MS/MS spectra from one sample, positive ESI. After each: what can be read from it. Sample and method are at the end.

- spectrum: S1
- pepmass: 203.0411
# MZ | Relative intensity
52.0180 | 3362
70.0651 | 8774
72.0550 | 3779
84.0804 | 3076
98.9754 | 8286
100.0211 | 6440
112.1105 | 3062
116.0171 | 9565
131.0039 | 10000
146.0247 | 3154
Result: By mass alone: 72.0550 C2H6N3+, 52.0180 C3H2N+. Eluted at 2.0 min.

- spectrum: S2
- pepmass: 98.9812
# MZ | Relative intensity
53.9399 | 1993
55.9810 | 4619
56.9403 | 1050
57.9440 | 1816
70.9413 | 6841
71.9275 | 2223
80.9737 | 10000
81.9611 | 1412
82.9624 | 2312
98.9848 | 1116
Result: Likely inorganic or metal-containing ion. Estimated probability 0.80. Eluted at 2.0 min.

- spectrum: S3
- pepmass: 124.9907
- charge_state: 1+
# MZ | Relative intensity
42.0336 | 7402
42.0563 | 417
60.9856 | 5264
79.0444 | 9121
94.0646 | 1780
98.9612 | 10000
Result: Not annotated. Eluted at 2.0 min.

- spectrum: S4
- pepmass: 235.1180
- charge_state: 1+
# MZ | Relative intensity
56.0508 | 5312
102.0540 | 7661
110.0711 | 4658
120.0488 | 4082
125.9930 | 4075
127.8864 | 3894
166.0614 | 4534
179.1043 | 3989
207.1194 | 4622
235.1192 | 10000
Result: By mass alone: 102.0540 C4H8NO2+. Eluted at 2.1 min.

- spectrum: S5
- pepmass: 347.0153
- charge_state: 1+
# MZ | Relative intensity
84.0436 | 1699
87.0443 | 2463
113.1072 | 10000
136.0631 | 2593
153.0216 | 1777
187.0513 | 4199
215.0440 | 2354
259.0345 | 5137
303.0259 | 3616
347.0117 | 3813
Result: Precursor loses CO2 to 303.0259. By mass alone: 113.1072 C6H13N2+, 87.0443 C4H7O2+. Eluted at 2.1 min.

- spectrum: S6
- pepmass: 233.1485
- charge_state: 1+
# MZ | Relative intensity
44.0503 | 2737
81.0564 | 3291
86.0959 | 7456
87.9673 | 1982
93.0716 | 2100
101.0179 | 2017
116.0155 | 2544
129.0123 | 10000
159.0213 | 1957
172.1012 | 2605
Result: By mass alone: 86.0959 C5H12N+, 44.0503 C2H6N+. Often a marker: 86.0959 (leucine or isoleucine immonium); isomers are possible. Eluted at 2.2 min.

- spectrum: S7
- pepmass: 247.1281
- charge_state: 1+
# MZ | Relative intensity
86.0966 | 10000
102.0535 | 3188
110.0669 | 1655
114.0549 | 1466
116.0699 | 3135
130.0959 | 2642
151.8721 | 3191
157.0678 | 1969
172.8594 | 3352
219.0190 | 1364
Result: Tentative composition C10H19N2O5+. Eluted at 2.2 min.

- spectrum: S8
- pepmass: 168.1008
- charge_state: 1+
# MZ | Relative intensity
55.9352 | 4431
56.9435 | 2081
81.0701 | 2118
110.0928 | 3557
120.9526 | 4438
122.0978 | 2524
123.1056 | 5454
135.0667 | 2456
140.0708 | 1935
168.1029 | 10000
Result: Tentative composition C9H14NO2+. This spectrum alone may not be enough to confirm it. Eluted at 2.2 min.

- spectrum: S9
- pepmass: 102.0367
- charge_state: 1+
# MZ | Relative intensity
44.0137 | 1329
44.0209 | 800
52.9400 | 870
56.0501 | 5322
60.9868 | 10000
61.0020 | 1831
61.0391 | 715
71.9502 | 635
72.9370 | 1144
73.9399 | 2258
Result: Tentative composition C4H8NS+. May be an in-source fragment. Much of the strong signal is not assigned to this ion. Eluted at 2.2 min.

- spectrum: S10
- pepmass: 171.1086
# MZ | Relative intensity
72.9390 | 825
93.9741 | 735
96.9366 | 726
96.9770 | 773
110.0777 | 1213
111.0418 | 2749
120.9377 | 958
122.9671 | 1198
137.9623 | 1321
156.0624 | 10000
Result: Unassigned. Eluted at 2.2 min.

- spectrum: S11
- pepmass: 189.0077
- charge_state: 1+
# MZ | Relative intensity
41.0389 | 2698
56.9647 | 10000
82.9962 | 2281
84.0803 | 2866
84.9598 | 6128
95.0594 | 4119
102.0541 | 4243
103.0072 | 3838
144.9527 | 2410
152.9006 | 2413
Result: Precursor loses C3H2O3 to 103.0072, C5H8O4 to 56.9647. By mass alone: 41.0389 C3H5+. Eluted at 2.3 min.

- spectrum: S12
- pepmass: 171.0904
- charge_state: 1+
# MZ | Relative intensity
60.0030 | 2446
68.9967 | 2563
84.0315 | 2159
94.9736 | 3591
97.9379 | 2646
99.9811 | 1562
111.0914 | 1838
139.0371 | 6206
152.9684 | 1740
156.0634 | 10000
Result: No confident match or formula. Eluted at 2.3 min.

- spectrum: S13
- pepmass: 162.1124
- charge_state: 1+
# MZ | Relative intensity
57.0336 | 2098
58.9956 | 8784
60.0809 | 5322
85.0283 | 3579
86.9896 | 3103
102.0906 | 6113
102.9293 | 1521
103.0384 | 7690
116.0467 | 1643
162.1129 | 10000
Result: Precursor loses C3H9N to 103.0384, C2H4O2 to 102.0906. Composition C7H16NO3+; not identified further. Estimated probability 1.00. Eluted at 2.3 min.

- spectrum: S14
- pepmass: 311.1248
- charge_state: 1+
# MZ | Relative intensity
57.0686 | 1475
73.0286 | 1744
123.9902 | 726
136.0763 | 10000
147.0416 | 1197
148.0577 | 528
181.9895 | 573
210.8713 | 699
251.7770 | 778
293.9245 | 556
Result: C14H19N2O6+; most likely C14H18N2O6 as [M+H]+. No structure assigned. Estimated probability 0.85. Eluted at 2.3 min.
Ranked candidates for C14H18N2O6 [M+H]+: tyrosylglutamic acid, NC(Cc1ccc(O)cc1)C(=O)NC(CCC(=O)O)C(=O)O (0.45); COC(=O)C(Cc1ccc(O)cc1)NC(=O)C(N)CC(=O)O (0.05); not listed (0.50)

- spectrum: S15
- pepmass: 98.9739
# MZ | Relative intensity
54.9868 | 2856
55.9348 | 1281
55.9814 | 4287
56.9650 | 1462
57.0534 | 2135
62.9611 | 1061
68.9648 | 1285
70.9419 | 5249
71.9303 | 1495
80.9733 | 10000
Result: Likely inorganic or metal-containing ion. Estimated probability 0.80. Eluted at 2.4 min.

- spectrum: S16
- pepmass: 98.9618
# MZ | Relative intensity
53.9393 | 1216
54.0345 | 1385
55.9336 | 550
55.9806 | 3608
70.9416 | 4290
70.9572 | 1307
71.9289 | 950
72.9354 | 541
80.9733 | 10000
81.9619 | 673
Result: Likely inorganic or metal-containing ion. Estimated probability 0.80. Eluted at 2.4 min.

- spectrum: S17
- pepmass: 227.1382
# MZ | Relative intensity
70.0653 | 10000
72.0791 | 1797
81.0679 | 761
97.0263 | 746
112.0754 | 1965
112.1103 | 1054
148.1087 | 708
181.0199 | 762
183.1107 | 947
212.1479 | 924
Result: Tentative composition C11H19N2O3+. Estimated probability 0.63. Eluted at 2.4 min.

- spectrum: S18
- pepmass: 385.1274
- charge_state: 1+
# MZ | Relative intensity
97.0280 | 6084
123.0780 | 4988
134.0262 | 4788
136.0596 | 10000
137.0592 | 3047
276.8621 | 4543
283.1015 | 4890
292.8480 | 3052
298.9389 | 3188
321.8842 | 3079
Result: [M+H]+ of C14H20N6O5S; best candidate, uncertain: S-adenosylhomocysteine, Nc1ncnc2c1ncn2C1OC(CSCCC(N)C(=O)O)C(O)C1O. Likely class: 5'-deoxyribonucleosides. Estimated probability 0.57. Eluted at 2.4 min.
Ranked candidates for C14H20N6O5S [M+H]+: S-adenosylhomocysteine, Nc1ncnc2c1ncn2C1OC(CSCCC(N)C(=O)O)C(O)C1O (0.57); Nc1ncnc2c1ncn2C1OC(CNC(CCS)C(=O)O)C(O)C1O (0.03); not listed (0.40)

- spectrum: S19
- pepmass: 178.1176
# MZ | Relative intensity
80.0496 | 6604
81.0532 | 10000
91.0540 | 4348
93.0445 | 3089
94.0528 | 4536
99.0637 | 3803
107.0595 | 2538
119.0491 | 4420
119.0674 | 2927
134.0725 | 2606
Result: Unknown. Eluted at 2.4 min.

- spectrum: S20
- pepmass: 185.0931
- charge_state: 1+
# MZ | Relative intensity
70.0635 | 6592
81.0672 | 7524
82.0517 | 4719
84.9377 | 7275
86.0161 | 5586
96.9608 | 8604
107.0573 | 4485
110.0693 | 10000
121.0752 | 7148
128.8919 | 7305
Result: Tentative composition C8H13N2O3+. This spectrum alone may not be enough to confirm it. Eluted at 2.4 min.

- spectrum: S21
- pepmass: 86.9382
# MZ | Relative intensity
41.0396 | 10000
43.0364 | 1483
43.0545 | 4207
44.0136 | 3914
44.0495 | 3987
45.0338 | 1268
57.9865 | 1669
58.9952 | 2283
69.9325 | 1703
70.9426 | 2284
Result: Unassigned. Eluted at 2.5 min.

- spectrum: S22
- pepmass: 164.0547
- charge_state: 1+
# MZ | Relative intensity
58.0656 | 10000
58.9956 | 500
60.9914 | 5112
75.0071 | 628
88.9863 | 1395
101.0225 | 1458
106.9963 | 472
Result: Tentative formulas, best first: C5H10NO5+ (79% of fragment height). If C5H10NO5+: fragments: 101.0225 C4H5O3+, 60.9914 CHO3+, 58.0656 C3H8N+. Eluted at 2.5 min.

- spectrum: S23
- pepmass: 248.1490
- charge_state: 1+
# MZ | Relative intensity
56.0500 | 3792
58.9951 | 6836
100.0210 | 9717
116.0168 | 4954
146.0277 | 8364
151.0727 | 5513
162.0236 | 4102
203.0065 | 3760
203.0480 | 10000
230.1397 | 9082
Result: Fragment formulas: 230.1397 C11H20NO4+, 56.0500 C3H6N+. Tentative composition C11H22NO5+. Much of the strong signal is not assigned to this ion. Eluted at 2.6 min.

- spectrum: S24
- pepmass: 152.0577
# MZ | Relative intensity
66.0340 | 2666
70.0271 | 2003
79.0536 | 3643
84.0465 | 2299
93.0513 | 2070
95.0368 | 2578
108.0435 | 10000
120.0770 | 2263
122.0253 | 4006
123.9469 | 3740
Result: No annotation. Eluted at 2.6 min.

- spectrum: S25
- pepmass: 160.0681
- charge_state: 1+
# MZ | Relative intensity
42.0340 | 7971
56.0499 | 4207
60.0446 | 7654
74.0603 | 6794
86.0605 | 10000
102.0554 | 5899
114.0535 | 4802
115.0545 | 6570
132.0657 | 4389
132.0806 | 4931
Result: By mass alone: 86.0605 C4H8NO+, 60.0446 C2H6NO+. Eluted at 2.7 min.

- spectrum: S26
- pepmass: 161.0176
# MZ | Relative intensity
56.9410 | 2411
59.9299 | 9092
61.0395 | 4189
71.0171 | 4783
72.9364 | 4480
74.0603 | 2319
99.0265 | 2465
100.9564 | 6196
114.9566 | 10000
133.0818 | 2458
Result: No annotation. Eluted at 2.8 min.

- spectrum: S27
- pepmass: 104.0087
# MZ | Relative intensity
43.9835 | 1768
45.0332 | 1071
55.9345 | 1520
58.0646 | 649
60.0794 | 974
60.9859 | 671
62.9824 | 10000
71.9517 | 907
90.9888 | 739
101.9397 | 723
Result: Likely inorganic or metal-containing ion. Estimated probability 0.80. Eluted at 2.8 min.

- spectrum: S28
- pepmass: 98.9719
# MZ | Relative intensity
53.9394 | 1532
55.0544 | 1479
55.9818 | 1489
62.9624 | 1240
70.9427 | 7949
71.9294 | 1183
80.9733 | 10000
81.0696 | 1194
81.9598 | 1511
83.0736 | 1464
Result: No annotation. Eluted at 2.8 min.

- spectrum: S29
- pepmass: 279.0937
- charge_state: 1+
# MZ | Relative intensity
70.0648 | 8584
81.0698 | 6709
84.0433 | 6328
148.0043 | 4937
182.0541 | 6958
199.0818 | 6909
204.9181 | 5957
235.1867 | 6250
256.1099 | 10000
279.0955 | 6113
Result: Tentative composition C11H16N2NaO5+. This ion alone may not settle the call. Eluted at 2.8 min.

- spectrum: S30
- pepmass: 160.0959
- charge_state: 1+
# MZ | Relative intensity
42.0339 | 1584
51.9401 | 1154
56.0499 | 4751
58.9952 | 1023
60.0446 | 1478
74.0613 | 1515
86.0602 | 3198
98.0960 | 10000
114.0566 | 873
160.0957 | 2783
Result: Fragment formulas: 98.0960 C6H12N+, 86.0602 C4H8NO+, 56.0499 C3H6N+. Tentative composition C7H14NO3+. Estimated probability 0.84. Eluted at 2.8 min.

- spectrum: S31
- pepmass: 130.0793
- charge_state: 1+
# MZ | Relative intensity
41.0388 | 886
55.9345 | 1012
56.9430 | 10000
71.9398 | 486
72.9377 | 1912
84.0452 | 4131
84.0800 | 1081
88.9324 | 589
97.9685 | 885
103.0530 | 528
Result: Not annotated. Eluted at 2.9 min.

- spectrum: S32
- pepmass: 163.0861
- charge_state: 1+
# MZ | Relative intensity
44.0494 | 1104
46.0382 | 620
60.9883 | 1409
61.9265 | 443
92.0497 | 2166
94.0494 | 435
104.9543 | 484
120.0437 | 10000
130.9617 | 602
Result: Fragment formulas: 120.0437 C7H6NO+, 92.0497 C6H6N+. C9H11N2O+; most likely C9H10N2O as [M+H]+. No structure assigned. Estimated probability 0.87. Eluted at 2.9 min.

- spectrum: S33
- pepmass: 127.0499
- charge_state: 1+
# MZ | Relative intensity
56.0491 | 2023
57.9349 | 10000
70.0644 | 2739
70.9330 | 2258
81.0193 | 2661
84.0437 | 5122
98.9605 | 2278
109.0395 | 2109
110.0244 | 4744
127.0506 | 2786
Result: Precursor loses H2O to 109.0395, HNCO to 84.0437. Composition C5H7N2O2+; not identified further. Much of the strong signal is not assigned to this ion. Eluted at 2.9 min.

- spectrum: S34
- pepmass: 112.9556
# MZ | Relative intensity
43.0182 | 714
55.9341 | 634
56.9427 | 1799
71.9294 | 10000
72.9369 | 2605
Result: Likely inorganic or metal-containing ion. Estimated probability 0.80. Eluted at 2.9 min.

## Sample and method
Sample origin: Homo sapiens
Mass spectrometer: 6545 Q-TOF LC/MS
Method: reversed-phase LC
Dose: 5 uL injection
Study: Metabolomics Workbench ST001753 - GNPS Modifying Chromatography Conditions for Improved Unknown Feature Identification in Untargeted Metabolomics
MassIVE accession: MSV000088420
